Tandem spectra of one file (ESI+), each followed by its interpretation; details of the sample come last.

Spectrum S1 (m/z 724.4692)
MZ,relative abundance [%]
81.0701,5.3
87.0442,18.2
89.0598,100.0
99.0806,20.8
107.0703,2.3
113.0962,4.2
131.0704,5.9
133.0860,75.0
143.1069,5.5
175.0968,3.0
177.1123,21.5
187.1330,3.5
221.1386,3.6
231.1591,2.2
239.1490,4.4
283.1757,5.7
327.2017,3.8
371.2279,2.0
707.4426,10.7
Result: Mass differences fit NH3 to 707.4426. Ion C32H70NO16+, likely [M+NH4]+ of C32H66O16; structure open. Class: Organooxygen compounds. tR 346 s.

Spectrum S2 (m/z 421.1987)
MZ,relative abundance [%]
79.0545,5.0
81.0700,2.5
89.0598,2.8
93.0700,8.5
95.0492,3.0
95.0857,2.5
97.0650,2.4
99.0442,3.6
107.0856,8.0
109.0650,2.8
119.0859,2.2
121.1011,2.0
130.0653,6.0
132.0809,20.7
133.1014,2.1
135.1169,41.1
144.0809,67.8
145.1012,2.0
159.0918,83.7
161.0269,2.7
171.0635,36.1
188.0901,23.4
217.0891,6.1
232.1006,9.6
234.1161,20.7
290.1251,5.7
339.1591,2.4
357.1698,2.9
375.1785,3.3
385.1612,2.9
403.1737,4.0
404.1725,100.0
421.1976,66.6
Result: Mass differences fit NH3 to 404.1725. Fragments with one fitting formula: 159.0918 C10H11N2+, 144.0809 C10H10N+, 135.1169 C10H15+, 132.0809 C9H10N+, 130.0653 C9H8N+, 107.0856 C8H11+, 93.0700 C7H9+. Candidate ion formulas, none certain: C22H25N6O3+ 0.50. The first would be C22H24N6O3 as [M+H]+. tR 366 s.

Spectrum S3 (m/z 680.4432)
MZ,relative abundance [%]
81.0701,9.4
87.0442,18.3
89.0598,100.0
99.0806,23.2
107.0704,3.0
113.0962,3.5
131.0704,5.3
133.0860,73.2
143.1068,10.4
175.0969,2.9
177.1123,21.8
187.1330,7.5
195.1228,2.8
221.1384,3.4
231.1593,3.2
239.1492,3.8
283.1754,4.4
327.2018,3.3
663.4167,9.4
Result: Peaks explained: 177.1123 C8H17O4+, 133.0860 C6H13O3+, 99.0806 C6H11O+, 89.0598 C4H9O2+. [M+NH4]+ of C30H62O15; a weak lead is OCCOCCOCCOCCOCCOCCOCCCCOCCOCCOCCOCCOCCOCCOCCO or something close to it. Class: Organooxygen compounds. tR 341 s.
Ranked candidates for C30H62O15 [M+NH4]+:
- CCOCCOCCOCCOCCOCCOCCOCCOCCOCCOCCOCCOCCOCCOCCO (0.30)
- OCCOCCOCCOCCOCCOCCOCCCCOCCOCCOCCOCCOCCOCCOCCO (0.17)
- not listed (0.53)

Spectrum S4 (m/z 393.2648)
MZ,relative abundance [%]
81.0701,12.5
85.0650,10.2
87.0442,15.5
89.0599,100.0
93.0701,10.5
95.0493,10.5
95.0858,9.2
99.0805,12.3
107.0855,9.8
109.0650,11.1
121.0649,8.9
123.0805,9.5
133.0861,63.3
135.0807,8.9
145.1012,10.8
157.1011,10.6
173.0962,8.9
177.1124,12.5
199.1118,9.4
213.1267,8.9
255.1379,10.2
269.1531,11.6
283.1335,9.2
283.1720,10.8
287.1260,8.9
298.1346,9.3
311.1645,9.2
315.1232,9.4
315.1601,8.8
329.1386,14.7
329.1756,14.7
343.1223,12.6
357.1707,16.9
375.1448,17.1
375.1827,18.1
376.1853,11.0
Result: Ion formula probably C23H37O5+. tR 358 s.

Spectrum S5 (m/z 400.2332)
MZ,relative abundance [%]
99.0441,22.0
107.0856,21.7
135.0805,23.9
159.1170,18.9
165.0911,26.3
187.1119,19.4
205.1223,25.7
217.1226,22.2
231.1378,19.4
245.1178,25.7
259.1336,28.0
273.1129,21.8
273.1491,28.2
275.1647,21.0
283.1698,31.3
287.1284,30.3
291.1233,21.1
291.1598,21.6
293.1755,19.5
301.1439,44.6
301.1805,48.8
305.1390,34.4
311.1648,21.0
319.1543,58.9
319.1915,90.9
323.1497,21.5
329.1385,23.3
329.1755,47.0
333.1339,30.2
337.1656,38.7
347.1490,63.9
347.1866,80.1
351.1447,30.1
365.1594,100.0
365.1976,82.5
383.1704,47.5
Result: Fragment formulas: 365.1976 C20H29O6+, 347.1866 C20H27O5+, 329.1755 C20H25O4+, 319.1915 C19H27O4+, 319.1543 C18H23O5+, 301.1805 C19H25O3+. Ion C20H34NO7+, likely [M+NH4]+ of C20H30O7; structure open. tR 364 s.

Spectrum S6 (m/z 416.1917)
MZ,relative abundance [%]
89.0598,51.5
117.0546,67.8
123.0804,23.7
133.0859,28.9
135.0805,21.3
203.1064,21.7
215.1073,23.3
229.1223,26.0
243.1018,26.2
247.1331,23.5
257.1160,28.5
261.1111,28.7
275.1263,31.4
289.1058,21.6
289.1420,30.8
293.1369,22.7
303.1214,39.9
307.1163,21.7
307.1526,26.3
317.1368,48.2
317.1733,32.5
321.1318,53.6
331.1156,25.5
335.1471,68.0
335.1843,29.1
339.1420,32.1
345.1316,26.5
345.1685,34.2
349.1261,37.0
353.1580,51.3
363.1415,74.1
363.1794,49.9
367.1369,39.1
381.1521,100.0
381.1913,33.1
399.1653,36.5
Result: Mass differences fit NH3 to 399.1653. The ion is C19H30NO9+. A better scan would help confirm this. tR 345 s.

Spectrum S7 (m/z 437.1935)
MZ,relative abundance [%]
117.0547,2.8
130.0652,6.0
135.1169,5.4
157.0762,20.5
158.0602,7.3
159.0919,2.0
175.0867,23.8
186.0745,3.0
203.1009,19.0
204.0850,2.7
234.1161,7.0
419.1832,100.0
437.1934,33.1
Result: Mass differences fit H2O to 419.1832. Fragments with one fitting formula: 157.0762 C10H9N2+, 135.1169 C10H15+, 130.0652 C9H8N+. Candidate ion formulas, none certain: C22H25N6O4+ 0.70. The first would be C22H24N6O4 as [M+H]+. tR 352 s.

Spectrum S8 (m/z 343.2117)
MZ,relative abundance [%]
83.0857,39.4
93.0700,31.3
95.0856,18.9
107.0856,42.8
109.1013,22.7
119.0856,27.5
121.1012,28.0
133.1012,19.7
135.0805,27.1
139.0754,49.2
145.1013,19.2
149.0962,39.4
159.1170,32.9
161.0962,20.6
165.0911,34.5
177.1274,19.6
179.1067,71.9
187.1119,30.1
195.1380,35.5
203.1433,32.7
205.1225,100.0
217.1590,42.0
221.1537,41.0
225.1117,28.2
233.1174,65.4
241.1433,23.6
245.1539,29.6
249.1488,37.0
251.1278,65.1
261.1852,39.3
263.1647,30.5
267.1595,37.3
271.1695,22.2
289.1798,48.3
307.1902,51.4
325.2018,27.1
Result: Mass differences fit H2O to 325.2018, 2 H2O to 307.1902, 3 H2O to 289.1798. Ion C18H31O6+, likely [M+H]+ of C18H30O6; structure open. tR 343 s.

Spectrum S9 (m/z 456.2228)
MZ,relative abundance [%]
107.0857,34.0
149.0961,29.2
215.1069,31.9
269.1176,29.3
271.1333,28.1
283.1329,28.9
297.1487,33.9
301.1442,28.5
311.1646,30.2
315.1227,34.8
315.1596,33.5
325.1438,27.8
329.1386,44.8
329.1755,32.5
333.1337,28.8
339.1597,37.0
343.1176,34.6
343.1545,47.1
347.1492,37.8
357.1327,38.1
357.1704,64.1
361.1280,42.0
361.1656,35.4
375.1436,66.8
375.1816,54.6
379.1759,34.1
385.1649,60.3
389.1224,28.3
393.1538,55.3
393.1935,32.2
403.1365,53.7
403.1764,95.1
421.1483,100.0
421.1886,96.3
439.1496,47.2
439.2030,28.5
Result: Ion C22H34NO9+, likely [M+NH4]+ of C22H30O9; structure open. tR 348 s.

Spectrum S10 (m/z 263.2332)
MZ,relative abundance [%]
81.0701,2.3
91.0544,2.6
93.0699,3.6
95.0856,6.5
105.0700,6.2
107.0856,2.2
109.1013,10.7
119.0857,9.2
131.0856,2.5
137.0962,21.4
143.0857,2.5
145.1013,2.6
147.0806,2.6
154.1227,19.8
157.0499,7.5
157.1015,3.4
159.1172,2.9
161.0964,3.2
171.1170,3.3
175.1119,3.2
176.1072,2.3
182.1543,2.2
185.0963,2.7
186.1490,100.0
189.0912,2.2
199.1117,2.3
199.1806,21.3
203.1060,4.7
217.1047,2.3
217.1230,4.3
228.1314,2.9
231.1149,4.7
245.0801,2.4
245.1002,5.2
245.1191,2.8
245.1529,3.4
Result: Candidate ion formulas, none certain: C13H31N2O3+ 0.14. tR 354 s.

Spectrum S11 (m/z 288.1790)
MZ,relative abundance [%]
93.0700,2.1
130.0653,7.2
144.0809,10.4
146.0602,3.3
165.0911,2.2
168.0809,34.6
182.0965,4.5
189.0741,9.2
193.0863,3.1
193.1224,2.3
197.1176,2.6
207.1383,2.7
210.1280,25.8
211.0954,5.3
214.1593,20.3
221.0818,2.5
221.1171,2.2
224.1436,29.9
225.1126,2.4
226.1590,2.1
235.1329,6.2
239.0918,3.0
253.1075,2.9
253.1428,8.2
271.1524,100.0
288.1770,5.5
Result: Mass differences fit NH3 to 271.1524. Fragments with one fitting formula: 144.0809 C10H10N+, 130.0653 C9H8N+. Candidate ion formulas, none certain: C18H26NS+ 0.19. tR 364 s.

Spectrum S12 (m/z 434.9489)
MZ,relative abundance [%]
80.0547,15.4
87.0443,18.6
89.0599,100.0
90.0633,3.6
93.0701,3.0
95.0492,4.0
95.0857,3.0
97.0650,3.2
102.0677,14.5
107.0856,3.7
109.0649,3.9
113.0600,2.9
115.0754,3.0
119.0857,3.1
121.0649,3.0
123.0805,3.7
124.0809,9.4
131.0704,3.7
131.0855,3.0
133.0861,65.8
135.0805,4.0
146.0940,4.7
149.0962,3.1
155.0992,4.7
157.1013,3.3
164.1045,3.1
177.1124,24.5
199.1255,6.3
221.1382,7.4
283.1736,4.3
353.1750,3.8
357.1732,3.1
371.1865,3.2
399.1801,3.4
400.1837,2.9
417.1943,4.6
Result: Fragments with one fitting formula: 133.0861 C6H13O3+, 89.0599 C4H9O2+, 87.0443 C4H7O2+. tR 361 s.

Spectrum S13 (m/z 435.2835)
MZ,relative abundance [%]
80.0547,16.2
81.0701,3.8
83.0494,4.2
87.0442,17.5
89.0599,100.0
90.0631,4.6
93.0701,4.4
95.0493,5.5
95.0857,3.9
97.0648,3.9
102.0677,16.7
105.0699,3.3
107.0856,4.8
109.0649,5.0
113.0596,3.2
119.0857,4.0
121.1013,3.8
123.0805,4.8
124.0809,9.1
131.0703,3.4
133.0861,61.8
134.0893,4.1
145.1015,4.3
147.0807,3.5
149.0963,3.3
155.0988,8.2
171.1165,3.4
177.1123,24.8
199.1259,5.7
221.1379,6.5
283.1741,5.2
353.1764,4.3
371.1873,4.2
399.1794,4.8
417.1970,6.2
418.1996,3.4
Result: Fragments with one fitting formula: 133.0861 C6H13O3+, 95.0493 C6H7O+, 89.0599 C4H9O2+, 87.0442 C4H7O2+. tR 362 s.

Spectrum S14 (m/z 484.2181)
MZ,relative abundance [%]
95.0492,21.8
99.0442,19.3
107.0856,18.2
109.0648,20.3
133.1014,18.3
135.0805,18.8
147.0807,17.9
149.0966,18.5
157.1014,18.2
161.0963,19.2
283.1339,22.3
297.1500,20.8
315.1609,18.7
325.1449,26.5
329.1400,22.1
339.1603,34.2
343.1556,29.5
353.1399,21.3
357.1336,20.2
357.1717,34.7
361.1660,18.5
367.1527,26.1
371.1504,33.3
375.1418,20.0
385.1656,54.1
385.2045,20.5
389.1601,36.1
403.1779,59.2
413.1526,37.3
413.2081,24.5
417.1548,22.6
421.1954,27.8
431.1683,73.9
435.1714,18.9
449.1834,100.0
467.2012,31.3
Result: The ion is C23H34NO10+. tR 343 s.

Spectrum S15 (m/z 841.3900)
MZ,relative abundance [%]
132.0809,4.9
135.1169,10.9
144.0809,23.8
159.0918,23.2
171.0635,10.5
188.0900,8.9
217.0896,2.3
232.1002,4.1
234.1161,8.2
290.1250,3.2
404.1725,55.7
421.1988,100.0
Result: Possibly a dimer of the ion at 421.1988. Fragments with one fitting formula: 159.0918 C10H11N2+, 144.0809 C10H10N+, 135.1169 C10H15+. tR 362 s.

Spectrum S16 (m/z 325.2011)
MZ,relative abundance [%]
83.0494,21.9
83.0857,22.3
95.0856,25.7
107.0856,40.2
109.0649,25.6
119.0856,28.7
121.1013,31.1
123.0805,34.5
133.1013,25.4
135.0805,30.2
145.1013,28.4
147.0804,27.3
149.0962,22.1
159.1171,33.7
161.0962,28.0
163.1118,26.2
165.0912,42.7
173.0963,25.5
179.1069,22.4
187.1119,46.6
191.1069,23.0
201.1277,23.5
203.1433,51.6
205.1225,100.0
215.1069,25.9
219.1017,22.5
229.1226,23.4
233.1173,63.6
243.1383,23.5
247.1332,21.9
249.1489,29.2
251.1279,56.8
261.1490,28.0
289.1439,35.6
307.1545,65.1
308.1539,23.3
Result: Peaks explained: 251.1279 C14H19O4+, 205.1225 C13H17O2+, 203.1433 C14H19O+. Ion C18H29O5+, likely [M+H]+ of C18H28O5; structure open. tR 348 s.

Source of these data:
Source given for the study: environmental samples
Acquired on: Q Exactive
Study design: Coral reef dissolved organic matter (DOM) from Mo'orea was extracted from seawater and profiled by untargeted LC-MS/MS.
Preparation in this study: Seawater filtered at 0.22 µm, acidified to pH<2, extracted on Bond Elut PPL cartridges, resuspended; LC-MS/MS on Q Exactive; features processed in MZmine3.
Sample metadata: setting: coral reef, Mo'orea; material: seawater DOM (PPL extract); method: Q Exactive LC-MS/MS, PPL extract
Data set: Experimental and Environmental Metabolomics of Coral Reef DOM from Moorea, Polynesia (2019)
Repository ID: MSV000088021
